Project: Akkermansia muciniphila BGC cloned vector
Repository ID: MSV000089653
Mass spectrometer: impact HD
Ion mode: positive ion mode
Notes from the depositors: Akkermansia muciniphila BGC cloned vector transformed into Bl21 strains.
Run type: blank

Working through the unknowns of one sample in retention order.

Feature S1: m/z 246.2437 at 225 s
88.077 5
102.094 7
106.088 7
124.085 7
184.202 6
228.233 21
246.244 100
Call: The ion is C14H32NO2+. A better scan would help confirm this.

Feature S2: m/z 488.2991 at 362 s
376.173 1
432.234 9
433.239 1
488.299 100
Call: Ion formula probably C26H43NNaO6+. A better scan would help confirm this.

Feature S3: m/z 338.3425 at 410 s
83.087 73 C6H11+
93.071 40
95.087 65 C7H11+
97.066 42 C6H9O+
97.102 88 C7H13+
100.077 50
109.102 46 C8H13+
111.081 54 C7H11O+
111.117 41 C8H15+
114.092 46 C6H12NO+
121.102 61 C9H13+
125.097 42 C8H13O+
128.107 40 C7H14NO+
135.118 97 C10H15+
149.133 72 C11H17+
303.307 58 C22H39+ loss of H2O + NH3
321.318 59 C22H41O+ loss of NH3
338.343 100 C22H44NO+ (precursor)
Call: C22H44NO+; most likely C22H43NO as [M+H]+. No structure assigned. Likely class: Fatty Acyls. Estimated probability 0.97.

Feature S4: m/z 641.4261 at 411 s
187.076 27 C12H11O2+
215.071 59 C13H11O3+
219.065 13 C12H11O4+
233.081 49 C13H13O4+
243.067 26 C14H11O4+
261.076 27 C14H13O5+
261.151 24
263.092 14 C14H15O5+
275.129 14 C16H19O4+
279.086 21 C14H15O6+
289.144 100 C17H21O4+
290.149 14
307.083 22 C15H15O7+
317.139 70 C18H21O5+
318.143 18
335.150 22 C18H23O6+
363.217 24 C21H31O5+
391.213 40
Call: Ion formula probably C35H61O10+. This ion alone may not settle the call. Estimated probability 0.63.

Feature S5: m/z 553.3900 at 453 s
263.197 7
312.173 3
313.182 100 C15H30NaO3S+
314.185 17
315.181 6
553.390 42 C30H58NaO5S+ (precursor)
Call: C30H58NaO5S+; most likely C30H58O5S as [M+Na]+. No structure assigned. Estimated probability 0.71.
Chance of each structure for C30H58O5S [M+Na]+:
- Didodecyl 3,3'-sulphinylbispropionate, CCCCCCCCCCCCOC(=O)CC[S+]([O-])CCC(=O)OCCCCCCCCCCCC, p=0.37
- something else, p=0.63

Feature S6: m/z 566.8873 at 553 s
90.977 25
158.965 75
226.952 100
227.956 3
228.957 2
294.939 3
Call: Likely inorganic or metal-containing ion. Estimated probability 0.80.

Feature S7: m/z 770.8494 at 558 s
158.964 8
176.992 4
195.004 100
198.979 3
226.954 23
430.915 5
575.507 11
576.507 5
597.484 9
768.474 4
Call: Probably not a sample metabolite as such: salt cluster ion, C11H7O18F6Na10+. A better scan would help confirm this. Estimated probability 0.88.
